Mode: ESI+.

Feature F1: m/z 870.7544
{523.591, 5}
{549.526, 75} <C36H69O3+>
{571.532, 8}
{573.546, 7} <C35H73O5+>
{575.579, 22} <C39H75O2+>
{577.552, 18}
{597.549, 25} <C40H71NO2+•>
{599.622, 7}
{625.586, 7}
{835.784, 6}
{853.801, 100}
Ion formula probably C55H100NO6+. Likely class: Glycerolipids. Observed at 1628 s.

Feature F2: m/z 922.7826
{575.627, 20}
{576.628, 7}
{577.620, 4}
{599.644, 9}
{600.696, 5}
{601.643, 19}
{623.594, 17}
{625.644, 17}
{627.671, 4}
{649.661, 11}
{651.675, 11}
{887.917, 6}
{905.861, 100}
Composition C59H104NO6+; not identified further. A better scan would help confirm this. Some main peaks are unassigned, so the spectrum may be mixed. Observed at 1628 s.

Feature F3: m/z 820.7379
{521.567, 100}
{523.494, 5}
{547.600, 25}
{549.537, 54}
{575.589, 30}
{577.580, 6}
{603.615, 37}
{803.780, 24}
Ion formula probably C51H98NO6+. A better scan would help confirm this. Observed at 1630 s.

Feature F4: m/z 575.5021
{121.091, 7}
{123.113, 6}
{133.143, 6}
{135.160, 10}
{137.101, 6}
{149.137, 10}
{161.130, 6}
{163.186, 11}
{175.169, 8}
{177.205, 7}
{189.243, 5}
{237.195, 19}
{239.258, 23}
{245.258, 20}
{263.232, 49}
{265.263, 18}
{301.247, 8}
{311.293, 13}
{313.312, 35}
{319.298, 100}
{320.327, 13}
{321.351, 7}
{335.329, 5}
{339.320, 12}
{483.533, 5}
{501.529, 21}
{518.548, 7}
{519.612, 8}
Ion formula probably C37H67O4+. Observed at 1638 s.

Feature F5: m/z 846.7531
{523.490, 5}
{547.518, 35}
{549.532, 92}
{551.536, 19}
{573.521, 100} <C38H69O3+>
{575.529, 54} <C37H69NO3+•>
{577.540, 11}
{601.572, 47}
{811.775, 18}
{829.750, 96} <C53H99NO5+•>
Ion formula probably C53H100NO6+. Observed at 1644 s.

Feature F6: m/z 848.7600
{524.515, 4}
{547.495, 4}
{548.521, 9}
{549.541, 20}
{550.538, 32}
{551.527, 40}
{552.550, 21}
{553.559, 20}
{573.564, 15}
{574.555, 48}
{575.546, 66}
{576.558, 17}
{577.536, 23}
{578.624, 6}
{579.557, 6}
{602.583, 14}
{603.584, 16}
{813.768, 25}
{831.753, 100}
Composition C53H100NO6+; not identified further. The selected precursor is its M+2 isotope peak. Observed at 1646 s.

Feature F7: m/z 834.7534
{535.524, 100}
{537.528, 90}
{547.507, 10} <C36H67O3+>
{549.512, 58}
{561.525, 98} <C37H69O3+>
{563.506, 64} <C36H67O4+>
{575.513, 77}
{577.552, 9}
{589.532, 31}
{603.550, 7}
{817.757, 40}
Composition C52H100NO6+; not identified further. A better scan would help confirm this. Observed at 1648 s.

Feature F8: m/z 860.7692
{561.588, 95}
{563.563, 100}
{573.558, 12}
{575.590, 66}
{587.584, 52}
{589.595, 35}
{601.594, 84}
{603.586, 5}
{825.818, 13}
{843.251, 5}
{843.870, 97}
Ion formula probably C54H102NO6+. A better scan would help confirm this. Observed at 1650 s.

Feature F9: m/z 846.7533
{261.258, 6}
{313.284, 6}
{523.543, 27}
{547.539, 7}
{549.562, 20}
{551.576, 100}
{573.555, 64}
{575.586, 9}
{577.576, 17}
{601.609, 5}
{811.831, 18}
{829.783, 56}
Ion formula probably C53H100NO6+. Observed at 1654 s.

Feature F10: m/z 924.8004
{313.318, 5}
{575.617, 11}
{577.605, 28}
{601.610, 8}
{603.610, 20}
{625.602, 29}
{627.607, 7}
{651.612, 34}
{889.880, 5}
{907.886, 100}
Ion formula probably C59H106NO6+. A better scan would help confirm this. Observed at 1656 s.

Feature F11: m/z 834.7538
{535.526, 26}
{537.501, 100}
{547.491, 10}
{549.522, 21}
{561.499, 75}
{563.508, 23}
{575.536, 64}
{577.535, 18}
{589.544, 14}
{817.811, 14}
Ion formula probably C52H100NO6+. Observed at 1656 s.

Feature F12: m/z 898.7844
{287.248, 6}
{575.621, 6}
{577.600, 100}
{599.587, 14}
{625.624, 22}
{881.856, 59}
Ion formula probably C57H104NO6+. Observed at 1660 s.

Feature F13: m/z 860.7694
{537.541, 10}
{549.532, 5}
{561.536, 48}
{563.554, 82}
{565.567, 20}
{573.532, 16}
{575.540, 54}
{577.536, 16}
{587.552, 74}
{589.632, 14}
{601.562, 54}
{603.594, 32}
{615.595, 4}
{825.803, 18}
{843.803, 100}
Ion formula probably C54H102NO6+. Observed at 1660 s.

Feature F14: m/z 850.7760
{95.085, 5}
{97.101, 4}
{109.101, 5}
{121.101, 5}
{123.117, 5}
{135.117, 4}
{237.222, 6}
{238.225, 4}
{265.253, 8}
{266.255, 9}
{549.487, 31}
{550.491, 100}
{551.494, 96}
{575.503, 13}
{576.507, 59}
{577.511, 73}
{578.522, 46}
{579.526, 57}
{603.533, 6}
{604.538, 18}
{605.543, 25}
Composition C53H102NO6+; not identified further. The selected precursor is its M+2 isotope peak. Observed at 1662 s.

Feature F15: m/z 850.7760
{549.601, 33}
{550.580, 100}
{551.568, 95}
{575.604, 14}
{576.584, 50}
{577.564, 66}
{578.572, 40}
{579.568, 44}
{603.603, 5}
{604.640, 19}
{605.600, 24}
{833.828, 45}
Ion formula probably C53H102NO6+. The selected precursor is its M+2 isotope peak. Observed at 1662 s.

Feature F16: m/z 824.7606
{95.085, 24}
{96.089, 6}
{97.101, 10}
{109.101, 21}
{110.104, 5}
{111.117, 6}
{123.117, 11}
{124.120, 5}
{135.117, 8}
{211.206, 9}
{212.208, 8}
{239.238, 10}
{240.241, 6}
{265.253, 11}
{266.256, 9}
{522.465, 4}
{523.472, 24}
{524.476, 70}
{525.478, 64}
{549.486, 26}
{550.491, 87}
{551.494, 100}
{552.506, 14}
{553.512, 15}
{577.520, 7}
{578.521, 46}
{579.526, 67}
Ion formula probably C51H100NO6+. The selected precursor is its M+2 isotope peak. Observed at 1663 s.

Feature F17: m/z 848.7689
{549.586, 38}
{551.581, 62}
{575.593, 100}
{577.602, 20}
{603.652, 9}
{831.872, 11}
Composition C53H102NO6+; not identified further. A better scan would help confirm this. Observed at 1669 s.

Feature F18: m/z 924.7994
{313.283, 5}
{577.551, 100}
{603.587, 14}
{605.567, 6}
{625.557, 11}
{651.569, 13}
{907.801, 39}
Composition C59H106NO6+; not identified further. A better scan would help confirm this. Observed at 1670 s.

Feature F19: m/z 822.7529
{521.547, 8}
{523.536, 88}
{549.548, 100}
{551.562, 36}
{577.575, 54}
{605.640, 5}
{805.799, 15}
Composition C51H100NO6+; not identified further. A better scan would help confirm this. Observed at 1672 s.

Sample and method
Organism: Homo sapiens
Mass spectrometer: LTQ Velos ETD
Material: blood plasma
Clinical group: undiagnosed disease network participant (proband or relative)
Method: LC-MS/MS lipidomics positive mode
Title: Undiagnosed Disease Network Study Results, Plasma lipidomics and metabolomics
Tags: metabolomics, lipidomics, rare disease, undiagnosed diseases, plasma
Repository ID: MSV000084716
